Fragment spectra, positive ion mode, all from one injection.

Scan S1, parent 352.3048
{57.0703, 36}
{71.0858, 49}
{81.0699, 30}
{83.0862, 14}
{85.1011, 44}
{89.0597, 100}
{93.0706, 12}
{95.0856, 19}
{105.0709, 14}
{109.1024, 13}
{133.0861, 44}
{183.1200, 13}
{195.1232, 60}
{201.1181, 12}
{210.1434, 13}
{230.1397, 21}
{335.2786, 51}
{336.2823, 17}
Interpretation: Likely formula C18H38O5 ([M+NH4]+, ion C18H42NO5+). Likely class: Organooxygen compounds. This scan alone may not settle the call. Estimated probability 0.91. Retention time: 310 s.
Candidates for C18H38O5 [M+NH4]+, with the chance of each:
2-[2-[2-(2-decoxyethoxy)ethoxy]ethoxy]ethanol, CCCCCCCCCCOCCOCCOCCOCCO: 0.28
2-[2-[2-[2-(8-methylnonoxy)ethoxy]ethoxy]ethoxy]ethanol, CC(C)CCCCCCCOCCOCCOCCOCCO: 0.03
something else: 0.69
Assigned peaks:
57.0703 C4H9+
71.0858 C5H11+
81.0699 C6H9+
83.0862 C6H11+
85.1011 C6H13+
93.0706 C7H9+
95.0856 C7H11+
195.1232 C8H19O5+
335.2786 C18H39O5+ (NH3 lost)

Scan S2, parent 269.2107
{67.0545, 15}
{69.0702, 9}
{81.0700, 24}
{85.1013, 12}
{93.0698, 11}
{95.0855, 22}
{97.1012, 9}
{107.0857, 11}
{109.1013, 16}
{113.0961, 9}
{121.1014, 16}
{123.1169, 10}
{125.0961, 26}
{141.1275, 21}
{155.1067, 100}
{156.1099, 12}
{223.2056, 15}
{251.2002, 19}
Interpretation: Tentatively the lipid FA 16:2;O (C16H28O3, [M+H]+). Estimated probability 0.54. Retention time: 311 s.
Assigned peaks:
67.0545 C5H7+
69.0702 C5H9+
81.0700 C6H9+
85.1013 C6H13+
93.0698 C7H9+
95.0855 C7H11+
97.1012 C7H13+
107.0857 C8H11+
109.1013 C8H13+
113.0961 C7H13O+
121.1014 C9H13+
123.1169 C9H15+
125.0961 C8H13O+
141.1275 C9H17O+
155.1067 C9H15O2+
223.2056 C15H27O+ (CH2O2 lost)
251.2002 C16H27O2+ (H2O lost)

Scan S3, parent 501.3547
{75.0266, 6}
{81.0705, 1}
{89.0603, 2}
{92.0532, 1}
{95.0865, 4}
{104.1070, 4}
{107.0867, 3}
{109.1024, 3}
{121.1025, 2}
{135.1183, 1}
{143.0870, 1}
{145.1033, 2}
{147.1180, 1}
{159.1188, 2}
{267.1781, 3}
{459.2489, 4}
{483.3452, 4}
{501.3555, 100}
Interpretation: Tentative composition C31H49O5+. This scan alone may not settle the call. Retention time: 315 s.

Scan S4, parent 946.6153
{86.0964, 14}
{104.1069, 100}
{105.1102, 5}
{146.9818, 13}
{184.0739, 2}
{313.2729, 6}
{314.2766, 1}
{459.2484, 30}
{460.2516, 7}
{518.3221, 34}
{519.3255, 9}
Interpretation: Fragments with one fitting formula: 104.1069 C5H14NO+, 86.0964 C5H12N+. Often a marker: 104.1069 (choline); isomers are possible. Retention time: 312 s.

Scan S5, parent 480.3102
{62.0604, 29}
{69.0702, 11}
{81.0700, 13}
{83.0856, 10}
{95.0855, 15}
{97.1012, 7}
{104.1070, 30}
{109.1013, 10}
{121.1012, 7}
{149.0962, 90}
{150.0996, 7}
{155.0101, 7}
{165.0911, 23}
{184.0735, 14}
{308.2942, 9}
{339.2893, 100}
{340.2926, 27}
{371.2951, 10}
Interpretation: Tentative composition C23H47NO7P+. Likely class: Glycerophospholipids. Estimated probability 0.80. Retention time: 314 s.
Assigned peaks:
62.0604 C2H8NO+
69.0702 C5H9+
81.0700 C6H9+
83.0856 C6H11+
95.0855 C7H11+
97.1012 C7H13+
104.1070 C5H14NO+
109.1013 C8H13+
121.1012 C9H13+
149.0962 C10H13O+
155.0101 C3H8O5P+
165.0911 C10H13O2+
184.0735 C5H15NO4P+
308.2942 C20H38NO+
339.2893 C21H39O3+

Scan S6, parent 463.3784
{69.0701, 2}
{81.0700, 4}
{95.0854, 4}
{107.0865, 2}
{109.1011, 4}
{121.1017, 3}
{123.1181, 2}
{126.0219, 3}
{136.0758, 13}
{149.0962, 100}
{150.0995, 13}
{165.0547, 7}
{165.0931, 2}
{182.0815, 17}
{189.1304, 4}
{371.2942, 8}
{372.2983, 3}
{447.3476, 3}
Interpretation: Tentative composition C29H51O4+. This ion alone may not settle the call. Estimated probability 0.57. Retention time: 315 s.
Assigned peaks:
81.0700 C6H9+
149.0962 C10H13O+
165.0547 C9H9O3+

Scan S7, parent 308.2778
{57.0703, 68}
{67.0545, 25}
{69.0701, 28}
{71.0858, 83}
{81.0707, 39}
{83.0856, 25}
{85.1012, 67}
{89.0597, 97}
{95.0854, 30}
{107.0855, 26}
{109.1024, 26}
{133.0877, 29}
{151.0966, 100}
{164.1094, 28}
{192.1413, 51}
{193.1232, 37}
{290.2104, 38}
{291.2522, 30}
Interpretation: Tentatively 2-[2-(2-decoxyethoxy)ethoxy]ethanol, CCCCCCCCCCOCCOCCOCCO or a related isomer (C16H34O4, [M+NH4]+). Likely class: Organooxygen compounds. Estimated probability 0.50. Retention time: 310 s.
Candidates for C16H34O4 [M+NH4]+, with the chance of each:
2-[2-(2-decoxyethoxy)ethoxy]ethanol, CCCCCCCCCCOCCOCCOCCO: 0.38
2-[2-[2-(7-methylnonoxy)ethoxy]ethoxy]ethanol, CCC(C)CCCCCCOCCOCCOCCO: 0.04
2-[2-[2-(8-methylnonoxy)ethoxy]ethoxy]ethanol, CC(C)CCCCCCCOCCOCCOCCO: 0.04
2-[2-[2-(3-methylnonoxy)ethoxy]ethoxy]ethanol, CCCCCCC(C)CCOCCOCCOCCO: 0.03
something else: 0.51
Assigned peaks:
57.0703 C4H9+
67.0545 C5H7+
69.0701 C5H9+
71.0858 C5H11+
81.0707 C6H9+
83.0856 C6H11+
85.1012 C6H13+
95.0854 C7H11+
107.0855 C8H11+
151.0966 C6H15O4+
291.2522 C16H35O4+ (NH3 lost)

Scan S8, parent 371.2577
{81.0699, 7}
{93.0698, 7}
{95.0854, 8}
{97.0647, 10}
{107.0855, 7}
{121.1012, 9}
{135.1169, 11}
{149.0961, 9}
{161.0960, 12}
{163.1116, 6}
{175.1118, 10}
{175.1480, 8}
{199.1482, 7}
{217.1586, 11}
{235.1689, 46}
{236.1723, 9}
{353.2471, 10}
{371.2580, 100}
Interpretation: [M+H]+ of C24H34O3, probably 3-oxochola-4,6-dien-24-oate, CC(CCC(=O)O)C1CCC2C3C=CC4=CC(=O)CCC4(C)C3CCC12C. Likely class: Steroids and steroid derivatives. Estimated probability 0.86. Retention time: 313 s.
Candidates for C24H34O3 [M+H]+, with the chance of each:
3-oxochola-4,6-dien-24-oate, CC(CCC(=O)O)C1CCC2C3C=CC4=CC(=O)CCC4(C)C3CCC12C: 0.86
C=CCC1CC2=CC(=O)CCC2(C)C2CCC3(C)C(CC(=O)O)CCC3C12: 0.03
something else: 0.11
Assigned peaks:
81.0699 C6H9+
93.0698 C7H9+
95.0854 C7H11+
97.0647 C6H9O+
107.0855 C8H11+
121.1012 C9H13+
135.1169 C10H15+
149.0961 C10H13O+
161.0960 C11H13O+
163.1116 C11H15O+
175.1118 C12H15O+
175.1480 C13H19+
199.1482 C15H19+
217.1586 C15H21O+
235.1689 C15H23O2+
353.2471 C24H33O2+ (H2O lost)
371.2580 C24H35O3+ (precursor)

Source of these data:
Organism or sample type: Mus musculus
Acquired on: Q-Exactive
Preparation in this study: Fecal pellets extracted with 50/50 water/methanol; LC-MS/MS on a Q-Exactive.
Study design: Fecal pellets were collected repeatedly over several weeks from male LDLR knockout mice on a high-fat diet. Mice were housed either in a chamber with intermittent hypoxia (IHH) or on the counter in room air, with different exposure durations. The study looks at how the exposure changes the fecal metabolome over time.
Material: feces
Cage: 1
Extract: 50/50 water/methanol
Setting: In chamber
Treatment: intermittent hypoxia (IHH)
Time: collection 11
Latitude and longitude as deposited: 32.84 N, 117.26 W
Genotype: LDLR knockout
Medium: high-fat diet
Dose: 8 weeks
Data set: Mouse Fecal Metabolites
Tags: Mouse, Fecal, Feces
MassIVE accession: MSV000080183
